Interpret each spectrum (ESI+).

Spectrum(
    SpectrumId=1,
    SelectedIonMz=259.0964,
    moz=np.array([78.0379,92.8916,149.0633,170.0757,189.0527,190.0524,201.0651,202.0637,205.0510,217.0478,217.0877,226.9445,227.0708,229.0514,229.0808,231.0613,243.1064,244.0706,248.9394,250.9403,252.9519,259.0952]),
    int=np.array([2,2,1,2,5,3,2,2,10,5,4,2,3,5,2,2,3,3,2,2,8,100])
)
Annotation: Mass differences fit CH4O to 227.0708, C3H6 to 217.0478. Ion formula C15H15O4+; adduct and structure open. Elutes at 452 s.

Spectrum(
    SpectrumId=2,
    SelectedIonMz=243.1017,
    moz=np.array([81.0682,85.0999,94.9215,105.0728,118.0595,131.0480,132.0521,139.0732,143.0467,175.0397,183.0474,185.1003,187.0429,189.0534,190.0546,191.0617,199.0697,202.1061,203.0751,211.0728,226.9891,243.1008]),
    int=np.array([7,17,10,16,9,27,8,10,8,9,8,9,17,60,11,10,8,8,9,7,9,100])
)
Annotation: Mass differences fit C5H8 to 175.0397. Ion formula C15H15O3+; adduct and structure open. Elutes at 454 s.

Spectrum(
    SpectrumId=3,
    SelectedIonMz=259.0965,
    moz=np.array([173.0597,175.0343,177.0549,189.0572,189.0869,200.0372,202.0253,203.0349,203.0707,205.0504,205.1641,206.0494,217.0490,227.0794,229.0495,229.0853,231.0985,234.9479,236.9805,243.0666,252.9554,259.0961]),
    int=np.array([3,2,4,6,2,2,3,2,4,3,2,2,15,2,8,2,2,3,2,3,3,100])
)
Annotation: Mass differences fit CH2O to 229.0853, C3H6 to 217.0490, C4H8 to 203.0349. Ion C15H15O4+, likely [M+H]+ of C15H14O4; structure open. Elutes at 453 s.
Candidates for C15H14O4 [M+H]+, with the chance of each: 0.16 Ptaeroxylin, CC1=CCc2c(cc3oc(C)cc(=O)c3c2O)OC1; 0.84 something else

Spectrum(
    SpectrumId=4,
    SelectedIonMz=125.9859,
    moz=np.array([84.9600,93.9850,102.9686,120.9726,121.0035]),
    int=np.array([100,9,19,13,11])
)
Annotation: Reads as calcium adduct ion (CaC3H4NO2+). This scan alone may not settle the call. Elutes at 450 s.

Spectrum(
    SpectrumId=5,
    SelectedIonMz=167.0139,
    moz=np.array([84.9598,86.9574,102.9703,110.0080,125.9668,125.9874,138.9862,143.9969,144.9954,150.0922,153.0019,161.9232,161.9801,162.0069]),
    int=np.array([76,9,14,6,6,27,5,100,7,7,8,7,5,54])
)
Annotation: Reads as manganese adduct ion (MnC6H10NO+). Elutes at 455 s.

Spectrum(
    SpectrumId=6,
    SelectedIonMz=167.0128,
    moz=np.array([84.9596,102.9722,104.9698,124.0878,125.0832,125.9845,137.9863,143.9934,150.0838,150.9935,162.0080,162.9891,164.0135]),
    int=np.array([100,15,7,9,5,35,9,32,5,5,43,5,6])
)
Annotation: Likely inorganic or metal-containing ion. Elutes at 456 s.

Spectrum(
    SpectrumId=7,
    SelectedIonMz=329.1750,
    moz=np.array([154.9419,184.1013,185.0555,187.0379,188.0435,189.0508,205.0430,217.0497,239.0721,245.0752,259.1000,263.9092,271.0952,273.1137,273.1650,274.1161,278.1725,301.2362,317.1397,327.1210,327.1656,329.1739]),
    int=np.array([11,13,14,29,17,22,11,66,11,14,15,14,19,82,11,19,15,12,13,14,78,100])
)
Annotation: Mass differences fit C4H8 to 273.1137. Ion formula probably C20H25O4+. Elutes at 457 s.

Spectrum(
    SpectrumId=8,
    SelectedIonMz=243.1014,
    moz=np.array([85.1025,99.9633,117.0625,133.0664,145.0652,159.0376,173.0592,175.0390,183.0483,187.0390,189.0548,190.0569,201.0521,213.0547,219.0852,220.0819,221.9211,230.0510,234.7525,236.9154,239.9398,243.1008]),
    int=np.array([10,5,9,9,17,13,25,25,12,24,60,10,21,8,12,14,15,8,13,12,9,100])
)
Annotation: Mass differences fit C4H8 to 187.0390, C5H8 to 175.0390. Ion formula C15H15O3+; adduct and structure open. Elutes at 455 s.

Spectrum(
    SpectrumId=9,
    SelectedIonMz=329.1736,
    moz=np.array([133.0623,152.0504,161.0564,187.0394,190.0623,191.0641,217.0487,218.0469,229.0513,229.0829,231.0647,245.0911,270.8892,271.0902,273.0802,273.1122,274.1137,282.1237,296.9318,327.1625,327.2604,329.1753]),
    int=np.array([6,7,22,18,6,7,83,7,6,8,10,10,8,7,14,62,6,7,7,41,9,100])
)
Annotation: Mass differences fit C4H8 to 273.1122. Ion formula probably C20H25O4+. Elutes at 457 s.
Candidates for C20H24O4 [M+H]+, with the chance of each: 0.06 CC(C)=CCc1c(O)c(CC=C(C)C)c2oc(C)cc(=O)c2c1O; 0.05 COc1c(CC=C(C)C)c(CC=C(C)C)c2ccc(=O)oc2c1O; 0.03 CC(C)=CCc1c2c(cc3c(=O)cc(CO)oc13)CCC(C)(C)O2; 0.86 something else

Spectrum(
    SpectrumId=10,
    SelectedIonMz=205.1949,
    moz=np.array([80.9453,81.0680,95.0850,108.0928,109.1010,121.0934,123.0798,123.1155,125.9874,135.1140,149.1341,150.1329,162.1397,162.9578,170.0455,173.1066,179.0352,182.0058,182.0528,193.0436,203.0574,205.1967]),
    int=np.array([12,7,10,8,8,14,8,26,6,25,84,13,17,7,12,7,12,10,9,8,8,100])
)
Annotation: Ion formula C15H25+; adduct and structure open. Some main peaks are unassigned, so the spectrum may be mixed. Elutes at 450 s.

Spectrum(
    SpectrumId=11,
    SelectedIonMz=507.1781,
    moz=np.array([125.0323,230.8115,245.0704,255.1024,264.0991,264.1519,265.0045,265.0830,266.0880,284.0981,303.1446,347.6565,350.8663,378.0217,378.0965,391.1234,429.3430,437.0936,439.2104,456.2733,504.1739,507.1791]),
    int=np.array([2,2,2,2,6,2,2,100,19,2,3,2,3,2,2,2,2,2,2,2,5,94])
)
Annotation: Ion formula probably C30H28NaO6+. This scan alone may not settle the call. Elutes at 463 s.

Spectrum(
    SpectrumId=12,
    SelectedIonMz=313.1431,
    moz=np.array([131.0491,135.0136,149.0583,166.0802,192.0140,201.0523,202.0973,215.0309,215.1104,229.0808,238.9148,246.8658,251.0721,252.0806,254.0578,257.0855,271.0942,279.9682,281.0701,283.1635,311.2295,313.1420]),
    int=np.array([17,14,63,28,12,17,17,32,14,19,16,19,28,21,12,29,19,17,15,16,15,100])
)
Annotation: Mass differences fit C3H6 to 271.0942. Ion C19H21O4+, likely [M+H]+ of C19H20O4; structure open. Some main peaks are unassigned, so the spectrum may be mixed. Elutes at 452 s.

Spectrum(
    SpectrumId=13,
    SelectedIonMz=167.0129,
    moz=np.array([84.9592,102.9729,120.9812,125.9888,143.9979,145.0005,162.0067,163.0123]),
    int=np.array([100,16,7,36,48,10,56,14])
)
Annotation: Likely inorganic or metal-containing ion. Elutes at 457 s.

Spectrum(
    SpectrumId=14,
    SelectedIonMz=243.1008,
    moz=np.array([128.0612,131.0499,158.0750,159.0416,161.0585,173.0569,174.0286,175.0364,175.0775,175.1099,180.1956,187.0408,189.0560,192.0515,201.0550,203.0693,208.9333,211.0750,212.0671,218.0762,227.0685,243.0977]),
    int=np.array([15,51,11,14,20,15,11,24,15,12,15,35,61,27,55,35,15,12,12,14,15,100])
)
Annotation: Mass differences fit CH4O to 211.0750, C3H6 to 201.0550. Ion C15H15O3+, likely [M+H]+ of C15H14O3; structure open. Likely class: Coumarins and derivatives. Elutes at 456 s.
Candidates, with the chance of each: 0.14 Auraptenol, C=C(C)C(O)Cc1c(OC)ccc2ccc(=O)oc12 as [M+H-H2O]+; 0.06 Meranzin, COc1ccc2ccc(=O)oc2c1CC(O)C(C)(C)O as [M+H-2H2O]+; 0.04 8-(2,3-dihydroxypentyl)-7-methoxychromen-2-one, CCC(O)C(O)Cc1c(OC)ccc2ccc(=O)oc12 as [M+H-2H2O]+; 0.04 Micromarin F, COc1ccc2ccc(=O)oc2c1CC=C(C)CO as [M+H-H2O]+; 0.03 Ulopterol, COc1cc2oc(=O)ccc2cc1CC(O)C(C)(C)O as [M+H-2H2O]+; 0.69 something else

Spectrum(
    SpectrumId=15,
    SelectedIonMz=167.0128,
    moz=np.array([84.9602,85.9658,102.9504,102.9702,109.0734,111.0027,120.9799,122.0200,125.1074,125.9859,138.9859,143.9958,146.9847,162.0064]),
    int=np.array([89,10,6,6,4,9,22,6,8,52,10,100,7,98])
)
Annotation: Likely inorganic or metal-containing ion. Elutes at 458 s.

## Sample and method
Sample origin: Citrus sinensis
MS platform: maXis 4G
Preparation in this study: Plant tissue extracted with ethanol; LC-MS on a Bruker maXis 4G QTOF, samples run in plates.
Health: Sick
Strain: Parson Brown
Genotype: rootstock: Sour Orange
Material: Roots
Hlb disease rating: 3
Data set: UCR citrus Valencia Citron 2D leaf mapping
